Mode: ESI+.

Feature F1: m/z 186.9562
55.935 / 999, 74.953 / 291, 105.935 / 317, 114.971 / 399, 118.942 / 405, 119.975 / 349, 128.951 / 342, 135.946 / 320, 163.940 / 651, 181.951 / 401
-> Reads as inorganic or metal-containing ion. Confidence 0.80.

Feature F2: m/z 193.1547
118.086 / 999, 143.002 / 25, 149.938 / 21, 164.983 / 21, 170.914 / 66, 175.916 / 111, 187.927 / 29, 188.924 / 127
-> Low-mass fragments fit 118.086 C5H12NO2+. Ranked ion formulas (unconfirmed): C8H21N2O3+ (score 0.18, explains 40%).

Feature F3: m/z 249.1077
56.050 / 107 C3H6N+ (C6H11NO6 lost), 74.060 / 539 C3H8NO+ (C6H9NO5 lost), 84.044 / 569 C4H6NO+ (C5H11NO5 lost), 102.055 / 369 C4H8NO2+ (C5H9NO4 lost), 120.065 / 999 C4H10NO3+ (C5H7NO3 lost), 130.050 / 196 C5H8NO3+ (C4H9NO3 lost), 195.996 / 124, 196.045 / 125, 231.097 / 189 C9H15N2O5+ (H2O lost), 249.108 / 199 precursor
-> Likely gamma-glutamylthreonine, CC(O)C(NC(=O)CCC(N)C(=O)O)C(=O)O (C9H16N2O6, [M+H]+). Confidence 0.76.
Ranked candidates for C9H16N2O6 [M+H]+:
  0.76 gamma-glutamylthreonine, CC(O)C(NC(=O)CCC(N)C(=O)O)C(=O)O
  0.24 other

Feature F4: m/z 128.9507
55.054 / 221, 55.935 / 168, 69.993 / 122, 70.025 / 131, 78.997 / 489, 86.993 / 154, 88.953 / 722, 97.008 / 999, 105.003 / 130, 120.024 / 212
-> No confident match or formula.

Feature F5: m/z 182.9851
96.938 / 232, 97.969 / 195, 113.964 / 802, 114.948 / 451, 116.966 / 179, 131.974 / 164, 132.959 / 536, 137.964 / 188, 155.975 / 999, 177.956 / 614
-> Reads as inorganic or metal-containing ion. Confidence 0.80.

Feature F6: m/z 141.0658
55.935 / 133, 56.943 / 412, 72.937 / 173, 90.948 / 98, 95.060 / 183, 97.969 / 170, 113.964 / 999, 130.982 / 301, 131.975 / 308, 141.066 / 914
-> Ion formula probably C6H9N2O2+. Much of the strong signal is not assigned to this ion.

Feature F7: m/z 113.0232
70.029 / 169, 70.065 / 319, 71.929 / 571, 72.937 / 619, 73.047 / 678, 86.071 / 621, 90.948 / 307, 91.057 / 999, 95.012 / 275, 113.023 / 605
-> Losses from the precursor: H2O to 95.012. Low-mass fragments fit 95.012 C5H3O2+.

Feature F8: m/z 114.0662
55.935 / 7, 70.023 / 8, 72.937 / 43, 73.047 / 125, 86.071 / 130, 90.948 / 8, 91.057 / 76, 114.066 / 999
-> Ion formula probably C4H8N3O+. The call may need more than this one scan.

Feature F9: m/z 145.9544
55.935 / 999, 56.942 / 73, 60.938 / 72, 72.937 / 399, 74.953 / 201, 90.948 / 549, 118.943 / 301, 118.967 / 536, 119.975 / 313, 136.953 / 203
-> Reads as inorganic or metal-containing ion. Confidence 0.80.

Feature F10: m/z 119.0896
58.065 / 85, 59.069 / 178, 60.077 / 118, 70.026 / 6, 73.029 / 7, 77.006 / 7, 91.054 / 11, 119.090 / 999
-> Losses from the precursor: C2H4O2 to 59.069.

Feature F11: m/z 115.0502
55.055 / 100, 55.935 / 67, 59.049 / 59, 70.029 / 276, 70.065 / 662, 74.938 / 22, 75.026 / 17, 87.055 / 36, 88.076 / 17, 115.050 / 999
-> C4H7N2O2+; most likely C4H6N2O2 as [M+H]+. No structure assigned.

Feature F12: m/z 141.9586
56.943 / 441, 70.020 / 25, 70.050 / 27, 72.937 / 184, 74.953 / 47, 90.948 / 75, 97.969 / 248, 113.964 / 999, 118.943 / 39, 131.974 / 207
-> Reads as inorganic or metal-containing ion. Confidence 0.80.

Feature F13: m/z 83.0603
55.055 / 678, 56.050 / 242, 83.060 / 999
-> C4H7N2+; most likely C4H6N2 as [M+H]+. No structure assigned.

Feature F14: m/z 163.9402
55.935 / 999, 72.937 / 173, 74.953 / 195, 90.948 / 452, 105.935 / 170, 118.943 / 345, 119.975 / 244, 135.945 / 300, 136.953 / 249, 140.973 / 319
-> Reads as inorganic or metal-containing ion. Confidence 0.80.

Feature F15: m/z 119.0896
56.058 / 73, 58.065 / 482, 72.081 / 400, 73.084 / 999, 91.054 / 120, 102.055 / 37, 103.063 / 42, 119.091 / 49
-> Losses from the precursor: CH2O2 to 73.084.

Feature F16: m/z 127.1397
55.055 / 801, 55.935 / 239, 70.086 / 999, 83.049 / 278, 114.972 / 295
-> Unassigned.

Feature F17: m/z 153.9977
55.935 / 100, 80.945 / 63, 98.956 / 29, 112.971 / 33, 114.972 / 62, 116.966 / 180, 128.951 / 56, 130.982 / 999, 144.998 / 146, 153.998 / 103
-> Reads as inorganic or metal-containing ion. Confidence 0.80.

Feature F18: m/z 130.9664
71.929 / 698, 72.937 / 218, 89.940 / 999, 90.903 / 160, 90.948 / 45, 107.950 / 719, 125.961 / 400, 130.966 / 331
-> Reads as inorganic or metal-containing ion. Confidence 0.80.

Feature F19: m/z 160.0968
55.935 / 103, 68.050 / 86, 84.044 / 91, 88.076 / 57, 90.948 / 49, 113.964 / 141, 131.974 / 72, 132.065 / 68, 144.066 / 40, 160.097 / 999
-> Ion formula probably C7H14NO3+. The call may need more than this one scan.

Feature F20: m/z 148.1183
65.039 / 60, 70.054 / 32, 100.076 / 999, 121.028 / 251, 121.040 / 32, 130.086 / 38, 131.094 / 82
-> No annotation.

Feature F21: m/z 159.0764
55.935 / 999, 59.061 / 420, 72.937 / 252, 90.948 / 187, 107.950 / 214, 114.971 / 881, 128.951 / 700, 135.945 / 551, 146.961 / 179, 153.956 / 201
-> Low-mass fragments fit 59.061 C2H7N2+.

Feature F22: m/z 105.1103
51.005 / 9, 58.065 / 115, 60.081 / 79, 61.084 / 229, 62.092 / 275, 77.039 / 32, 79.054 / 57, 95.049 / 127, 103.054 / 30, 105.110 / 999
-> No annotation.

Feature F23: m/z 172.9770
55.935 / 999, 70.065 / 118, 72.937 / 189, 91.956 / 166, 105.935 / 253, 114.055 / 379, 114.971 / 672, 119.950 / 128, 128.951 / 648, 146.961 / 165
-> Reads as inorganic or metal-containing ion. Confidence 0.80.

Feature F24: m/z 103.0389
57.034 / 289 C3H5O+ (CH2O2 lost), 58.065 / 76, 60.081 / 339, 62.929 / 21, 72.937 / 45, 85.028 / 999 C4H5O2+ (H2O lost), 103.039 / 512 precursor
-> Ion formula probably C4H7O3+. The call may need more than this one scan. Confidence 0.84.
Ranked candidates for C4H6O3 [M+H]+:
  0.19 Acetoacetic acid, CC(=O)CC(=O)O
  0.07 Succinic acid semialdehyde, O=CCCC(=O)O
  0.74 other

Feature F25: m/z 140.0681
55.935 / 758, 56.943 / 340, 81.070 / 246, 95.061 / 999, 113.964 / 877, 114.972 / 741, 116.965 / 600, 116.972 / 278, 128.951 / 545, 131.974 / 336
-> Low-mass fragments fit 95.061 C5H7N2+.

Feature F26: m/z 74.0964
58.065 / 267 C3H8N+ (CH4 lost), 59.073 / 211, 70.224 / 13, 74.096 / 999 precursor
-> The ion is C4H12N+. Confidence 1.00.
Ranked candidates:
  0.30 Tetramethylammonium, C[N+](C)(C)C as [M]+
  0.09 N,N-Dimethylethylamine, CCN(C)C as [M+H]+
  0.61 other

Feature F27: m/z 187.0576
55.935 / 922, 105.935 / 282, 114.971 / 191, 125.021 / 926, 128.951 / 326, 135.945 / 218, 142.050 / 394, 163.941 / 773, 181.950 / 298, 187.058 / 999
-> Ion formula probably C6H12NaO5+. The call may need more than this one scan. Much of the strong signal is not assigned to this ion.

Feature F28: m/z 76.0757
58.065 / 999 C3H8N+ (H2O lost), 59.073 / 818, 76.076 / 410 precursor
-> Likely Trimethylamine N-oxide, C[N+](C)(C)[O-] (C3H9NO, [M+H]+). Likely class: Organonitrogen compounds. Confidence 0.77.
Ranked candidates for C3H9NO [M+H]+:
  0.77 Trimethylamine N-oxide, C[N+](C)(C)[O-]
  0.23 other

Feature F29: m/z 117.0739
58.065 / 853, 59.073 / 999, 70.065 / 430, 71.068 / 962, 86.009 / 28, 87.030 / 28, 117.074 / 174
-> Losses from the precursor: CH2O2 to 71.068.

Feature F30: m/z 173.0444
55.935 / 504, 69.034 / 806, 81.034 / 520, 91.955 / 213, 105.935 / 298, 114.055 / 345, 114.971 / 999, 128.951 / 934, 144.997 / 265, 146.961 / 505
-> Ion formula probably C7H9O5+. The call may need more than this one scan. Much of the strong signal is not assigned to this ion.

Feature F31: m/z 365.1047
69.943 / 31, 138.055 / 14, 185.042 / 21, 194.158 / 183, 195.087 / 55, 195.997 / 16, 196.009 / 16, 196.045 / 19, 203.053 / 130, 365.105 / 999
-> C12H22NaO11+; most likely C12H22O11 as [M+Na]+. No structure assigned.

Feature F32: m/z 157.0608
53.939 / 298, 84.044 / 913 C4H6NO+ (C2H3NO2 lost), 106.992 / 191, 111.019 / 263 C4H3N2O2+ (C2H6O lost), 111.055 / 999 C5H7N2O+ (CH2O2 lost), 112.976 / 238, 125.002 / 382, 126.955 / 304, 133.950 / 225, 157.060 / 339 precursor
-> Ion formula probably C6H9N2O3+. Confidence 0.53.

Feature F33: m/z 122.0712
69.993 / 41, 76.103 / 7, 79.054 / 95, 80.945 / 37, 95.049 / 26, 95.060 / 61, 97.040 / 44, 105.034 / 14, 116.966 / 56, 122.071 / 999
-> The ion is C6H8N3+.

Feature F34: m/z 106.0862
58.065 / 999 C3H8N+ (CH4O2 lost), 60.045 / 25, 64.927 / 34, 79.054 / 332, 84.080 / 39, 88.076 / 40 C4H10NO+ (H2O lost), 89.084 / 150, 91.054 / 366, 97.008 / 47, 106.087 / 875 precursor
-> Ion formula probably C4H12NO2+. The call may need more than this one scan. Confidence 0.84.
Ranked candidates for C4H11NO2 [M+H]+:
  0.35 2-hydroxy-N,N-dimethylethanamine oxide, C[N+](C)([O-])CCO
  0.65 other
